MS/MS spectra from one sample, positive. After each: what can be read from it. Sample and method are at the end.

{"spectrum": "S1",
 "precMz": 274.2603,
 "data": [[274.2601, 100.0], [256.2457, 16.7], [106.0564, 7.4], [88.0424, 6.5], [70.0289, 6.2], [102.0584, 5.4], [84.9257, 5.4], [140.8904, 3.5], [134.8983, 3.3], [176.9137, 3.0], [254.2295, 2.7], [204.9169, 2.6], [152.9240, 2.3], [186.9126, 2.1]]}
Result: Mass differences fit H2O to 256.2457. Low-mass fragments fit 70.0289 C3H4NO+. RT = 3.6 min

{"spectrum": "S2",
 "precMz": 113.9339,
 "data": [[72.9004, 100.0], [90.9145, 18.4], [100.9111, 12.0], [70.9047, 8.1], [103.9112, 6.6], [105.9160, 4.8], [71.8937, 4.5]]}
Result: Reads as inorganic or metal-containing ion. (p = 0.80). RT = 12.5 min

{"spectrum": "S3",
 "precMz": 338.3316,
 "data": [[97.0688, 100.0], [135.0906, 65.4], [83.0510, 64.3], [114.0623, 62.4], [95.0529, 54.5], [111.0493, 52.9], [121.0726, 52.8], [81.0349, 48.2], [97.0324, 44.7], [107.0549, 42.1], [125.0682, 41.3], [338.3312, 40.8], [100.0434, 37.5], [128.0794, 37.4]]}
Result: No annotation. RT = 8.0 min

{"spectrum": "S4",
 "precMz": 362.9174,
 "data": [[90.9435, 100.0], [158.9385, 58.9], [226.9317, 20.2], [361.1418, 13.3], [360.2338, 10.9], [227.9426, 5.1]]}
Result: Reads as inorganic or metal-containing ion. (p = 0.80). RT = 11.2 min

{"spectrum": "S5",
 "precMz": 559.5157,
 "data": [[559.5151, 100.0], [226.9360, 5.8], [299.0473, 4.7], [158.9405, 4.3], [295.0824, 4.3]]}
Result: Reads as inorganic or metal-containing ion. A better scan would help confirm this. (p = 0.78). RT = 10.8 min

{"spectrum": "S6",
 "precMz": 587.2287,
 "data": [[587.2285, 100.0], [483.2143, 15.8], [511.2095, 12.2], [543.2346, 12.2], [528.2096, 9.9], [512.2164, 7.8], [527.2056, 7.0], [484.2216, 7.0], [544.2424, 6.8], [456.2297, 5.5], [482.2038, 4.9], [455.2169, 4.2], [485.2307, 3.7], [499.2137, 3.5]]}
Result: Mass differences fit CO2 to 543.2346, C2H4O2 to 527.2056. RT = 6.0 min

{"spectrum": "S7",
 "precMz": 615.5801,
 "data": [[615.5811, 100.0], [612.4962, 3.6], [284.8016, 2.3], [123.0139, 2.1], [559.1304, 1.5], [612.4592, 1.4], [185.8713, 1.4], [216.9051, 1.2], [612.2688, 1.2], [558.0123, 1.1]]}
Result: Reads as inorganic or metal-containing ion. A better scan would help confirm this. (p = 0.78). RT = 9.2 min

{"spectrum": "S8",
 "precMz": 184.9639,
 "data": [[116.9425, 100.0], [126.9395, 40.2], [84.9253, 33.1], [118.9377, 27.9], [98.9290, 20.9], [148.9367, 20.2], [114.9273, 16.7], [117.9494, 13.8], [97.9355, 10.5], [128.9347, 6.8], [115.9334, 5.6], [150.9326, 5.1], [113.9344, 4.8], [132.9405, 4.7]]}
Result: Reads as inorganic or metal-containing ion. (p = 0.80). RT = 12.3 min

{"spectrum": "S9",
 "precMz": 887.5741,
 "data": [[591.2585, 100.0, "C35H35N4O5+"], [609.2688, 49.1, "C35H37N4O6+"], [592.2610, 47.1], [887.5744, 29.8, "C55H75N4O6+ precursor"], [610.2724, 22.6], [608.2658, 18.9], [869.5692, 17.1], [531.2411, 14.1, "C33H31N4O3+"], [549.2479, 11.4, "C33H33N4O4+"], [593.2779, 10.8, "C35H37N4O5+"], [532.2396, 9.7, "C30H34N3O6+"], [870.5798, 7.8], [559.2374, 7.4, "C34H31N4O4+"], [560.2302, 6.6]]}
Result: Tentative composition C55H75N4O6+. The call may need more than this one scan. (p = 0.66). RT = 12.0 min.
Chance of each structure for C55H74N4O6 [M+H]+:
  Bacteriochlorophyll B, CC=C1c2cc3[nH]c4c(c3C)C(=O)C(C(=O)OC)c4c3nc(cc4[nH]c(cc(n2)C1C)c(C(C)=O)c4C)C(C)C3CCC(=O)OCC=C(C)CCCC(C)CCCC(C)CCCC(C)C, p=0.12
  C=Cc1c2[nH]c(c1C)C=C1NC(=C3c4[nH]c(c(C)c4C(=O)C3C(=O)OC)C=c3[nH]c(c(C=O)c3CC)=C2)C(CCC(=O)OCC=C(C)CCCC(C)CCCC(C)CCCC(C)C)C1C, p=0.04
  none of these, p=0.84

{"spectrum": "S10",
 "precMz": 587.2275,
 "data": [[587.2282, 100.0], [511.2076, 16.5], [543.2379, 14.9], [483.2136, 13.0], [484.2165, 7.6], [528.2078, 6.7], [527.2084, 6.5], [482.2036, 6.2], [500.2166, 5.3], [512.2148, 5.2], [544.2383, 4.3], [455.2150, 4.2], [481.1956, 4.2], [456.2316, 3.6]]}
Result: Not annotated. RT = 7.1 min

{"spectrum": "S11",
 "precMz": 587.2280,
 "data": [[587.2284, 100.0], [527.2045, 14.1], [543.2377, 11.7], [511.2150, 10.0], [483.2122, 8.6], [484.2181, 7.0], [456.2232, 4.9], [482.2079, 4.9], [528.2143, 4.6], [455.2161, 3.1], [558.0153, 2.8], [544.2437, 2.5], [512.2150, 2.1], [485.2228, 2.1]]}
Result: Mass differences fit C2H4O2 to 527.2045. RT = 5.9 min

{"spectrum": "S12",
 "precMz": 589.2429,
 "data": [[589.2435, 100.0, "C32H38NaO9+ precursor"], [530.2270, 11.3], [529.2167, 10.7, "C30H34NaO7+ loss of C2H4O2"], [587.2213, 9.0], [485.2260, 8.2, "C29H34NaO5+ loss of C3H4O4"], [531.2269, 3.9], [558.0172, 3.2], [483.2160, 3.0], [487.2157, 2.3], [543.2408, 2.0], [382.8209, 1.9], [501.2267, 1.9], [511.2061, 1.8, "C30H32NaO6+ loss of C2H6O3"], [166.9232, 1.8]]}
Result: Tentative composition C32H38NaO9+. A better scan would help confirm this. (p = 0.71). RT = 6.9 min

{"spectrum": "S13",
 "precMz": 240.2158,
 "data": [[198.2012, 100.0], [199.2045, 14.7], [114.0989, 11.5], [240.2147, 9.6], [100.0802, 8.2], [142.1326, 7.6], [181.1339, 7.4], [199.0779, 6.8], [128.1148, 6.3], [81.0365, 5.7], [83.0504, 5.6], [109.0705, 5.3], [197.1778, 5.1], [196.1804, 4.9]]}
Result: Low-mass fragments fit 142.1326 C7H16N3+. RT = 12.2 min

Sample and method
Study organism: Rivulariaceae
Acquired on: maXis
Preparation in this study: Cyanobacteria extracts and SPE fractions; UltiMate 3000 UPLC, Kinetex 1.7 um C18 column (50x2.1 mm), maXis Impact HD Q-TOF, ESI.
Method: C18 reversed phase LC-MS/MS, maXis Q-TOF, ESI
Data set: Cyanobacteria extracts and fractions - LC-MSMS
